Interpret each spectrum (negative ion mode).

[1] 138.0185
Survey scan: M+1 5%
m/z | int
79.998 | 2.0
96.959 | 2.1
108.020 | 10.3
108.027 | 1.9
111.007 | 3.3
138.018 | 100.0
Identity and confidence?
Likely inorganic or metal-containing ion. This scan alone may not settle the call. (p = 0.78). It comes off at 1661 s. Collision energy 21.5.

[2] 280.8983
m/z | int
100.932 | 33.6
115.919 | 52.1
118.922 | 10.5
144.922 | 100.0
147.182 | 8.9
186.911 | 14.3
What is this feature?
Likely inorganic or metal-containing ion. (p = 0.80). It comes off at 1662 s. Collision energy 21.5.

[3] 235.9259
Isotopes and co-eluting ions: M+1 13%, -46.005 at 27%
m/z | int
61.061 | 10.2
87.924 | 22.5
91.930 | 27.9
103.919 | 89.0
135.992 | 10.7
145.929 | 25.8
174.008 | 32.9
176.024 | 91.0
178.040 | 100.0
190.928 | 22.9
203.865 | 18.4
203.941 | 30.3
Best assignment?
Likely inorganic or metal-containing ion. (p = 0.80). It comes off at 1663 s. Collision energy 21.5.

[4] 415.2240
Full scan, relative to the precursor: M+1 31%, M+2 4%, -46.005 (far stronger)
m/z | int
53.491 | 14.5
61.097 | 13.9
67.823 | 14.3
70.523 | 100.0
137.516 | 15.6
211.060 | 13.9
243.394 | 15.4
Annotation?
Best ion formula, uncertain: C23H31N2O5-. This ion alone may not settle the call. Much of the strong signal is not assigned to this ion. It comes off at 1663 s. Collision energy 21.5.

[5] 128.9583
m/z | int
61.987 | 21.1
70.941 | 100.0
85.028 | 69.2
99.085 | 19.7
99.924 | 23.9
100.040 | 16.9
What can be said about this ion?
Likely inorganic or metal-containing ion. This scan alone may not settle the call. (p = 0.78) The spectrum may be mixed. It comes off at 1663 s. Collision energy 21.5.

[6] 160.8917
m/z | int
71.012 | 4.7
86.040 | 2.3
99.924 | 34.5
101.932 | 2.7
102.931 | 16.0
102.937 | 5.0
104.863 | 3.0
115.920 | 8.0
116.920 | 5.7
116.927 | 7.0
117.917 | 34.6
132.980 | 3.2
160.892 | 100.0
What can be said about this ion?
Likely inorganic or metal-containing ion. (p = 0.80) The spectrum may be mixed. It comes off at 1664 s. Collision energy 21.5.

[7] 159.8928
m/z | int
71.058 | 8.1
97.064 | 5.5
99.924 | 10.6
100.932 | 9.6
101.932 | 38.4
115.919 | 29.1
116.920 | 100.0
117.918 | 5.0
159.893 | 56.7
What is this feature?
Likely inorganic or metal-containing ion. (p = 0.80) The spectrum may be mixed. It comes off at 1664 s. Collision energy 21.5.

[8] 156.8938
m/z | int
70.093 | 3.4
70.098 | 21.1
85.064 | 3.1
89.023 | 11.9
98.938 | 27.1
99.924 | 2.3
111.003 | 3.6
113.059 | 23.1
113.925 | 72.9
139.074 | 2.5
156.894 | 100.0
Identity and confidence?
Likely inorganic or metal-containing ion. (p = 0.80) The spectrum may be mixed. It comes off at 1664 s. Collision energy 21.5.

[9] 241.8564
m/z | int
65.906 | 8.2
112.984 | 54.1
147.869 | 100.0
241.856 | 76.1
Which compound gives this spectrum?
Likely inorganic or metal-containing ion. This scan alone may not settle the call. (p = 0.78). It comes off at 1664 s. Collision energy 21.5.

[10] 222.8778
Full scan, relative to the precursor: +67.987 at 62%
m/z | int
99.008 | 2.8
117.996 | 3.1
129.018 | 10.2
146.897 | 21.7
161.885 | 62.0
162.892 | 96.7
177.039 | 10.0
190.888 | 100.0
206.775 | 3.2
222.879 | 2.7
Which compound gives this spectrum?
Likely inorganic or metal-containing ion. (p = 0.80). It comes off at 1665 s. Collision energy 21.5.

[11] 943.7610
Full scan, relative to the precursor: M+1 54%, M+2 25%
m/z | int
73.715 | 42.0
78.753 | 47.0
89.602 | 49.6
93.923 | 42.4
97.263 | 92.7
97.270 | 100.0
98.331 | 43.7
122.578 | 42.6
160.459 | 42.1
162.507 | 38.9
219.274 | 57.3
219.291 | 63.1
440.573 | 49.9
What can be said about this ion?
Best ion formula, uncertain: C58H103O9-. This scan alone may not settle the call. Much of the strong signal is not assigned to this ion. It comes off at 1665 s. Collision energy 21.5.

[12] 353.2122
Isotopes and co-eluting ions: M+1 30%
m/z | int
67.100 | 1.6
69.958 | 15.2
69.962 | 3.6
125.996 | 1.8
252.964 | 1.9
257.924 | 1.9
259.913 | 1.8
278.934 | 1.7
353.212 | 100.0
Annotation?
Best ion formula, uncertain: C23H29O3-. This scan alone may not settle the call. It comes off at 1665 s. Collision energy 21.5.

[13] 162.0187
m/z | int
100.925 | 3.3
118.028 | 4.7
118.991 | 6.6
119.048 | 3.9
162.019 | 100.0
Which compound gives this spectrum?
Likely inorganic or metal-containing ion. This scan alone may not settle the call. (p = 0.78). It comes off at 1666 s. Collision energy 21.5.

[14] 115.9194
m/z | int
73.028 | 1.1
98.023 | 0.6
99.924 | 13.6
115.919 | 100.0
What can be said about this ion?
Likely inorganic or metal-containing ion. (p = 0.80). It comes off at 1666 s. Collision energy 21.5.

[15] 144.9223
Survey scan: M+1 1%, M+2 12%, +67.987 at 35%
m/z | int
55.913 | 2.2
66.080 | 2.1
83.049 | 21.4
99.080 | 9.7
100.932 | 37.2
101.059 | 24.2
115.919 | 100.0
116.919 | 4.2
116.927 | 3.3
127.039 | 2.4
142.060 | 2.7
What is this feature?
Likely inorganic or metal-containing ion. (p = 0.80). It comes off at 1666 s. Collision energy 21.5.

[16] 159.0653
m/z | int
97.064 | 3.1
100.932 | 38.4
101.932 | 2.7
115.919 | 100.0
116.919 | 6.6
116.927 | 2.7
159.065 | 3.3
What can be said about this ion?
Likely inorganic or metal-containing ion. (p = 0.80) The spectrum may be mixed. It comes off at 1667 s. Collision energy 21.5.

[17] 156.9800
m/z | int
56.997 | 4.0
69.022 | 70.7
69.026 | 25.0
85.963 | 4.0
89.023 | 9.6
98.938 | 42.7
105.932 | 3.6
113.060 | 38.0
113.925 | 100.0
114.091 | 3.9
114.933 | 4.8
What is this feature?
Likely inorganic or metal-containing ion. (p = 0.80) The spectrum may be mixed. It comes off at 1668 s. Collision energy 21.5.

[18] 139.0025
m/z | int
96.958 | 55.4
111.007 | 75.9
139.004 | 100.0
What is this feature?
Likely inorganic or metal-containing ion. This scan alone may not settle the call. (p = 0.78) The spectrum may be mixed. It comes off at 1669 s. Collision energy 21.5.

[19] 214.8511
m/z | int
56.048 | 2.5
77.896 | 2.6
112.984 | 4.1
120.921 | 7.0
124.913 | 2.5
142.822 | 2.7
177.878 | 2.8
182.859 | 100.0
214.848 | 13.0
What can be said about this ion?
Likely inorganic or metal-containing ion. This scan alone may not settle the call. (p = 0.78) The spectrum may be mixed. It comes off at 1676 s. Collision energy 21.5.

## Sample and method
Source: Solanum lycopersicum
Instrument: Thermo Q Exactive Plus Orbitrap
Study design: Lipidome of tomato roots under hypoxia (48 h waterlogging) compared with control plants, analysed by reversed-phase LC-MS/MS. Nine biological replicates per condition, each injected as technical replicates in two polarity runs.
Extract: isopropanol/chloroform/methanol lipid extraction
Method: C30 reversed phase, negative mode
Treatment: hypoxia (48 h waterlogging)
Strain: Moneymaker
Material: roots
Dataset: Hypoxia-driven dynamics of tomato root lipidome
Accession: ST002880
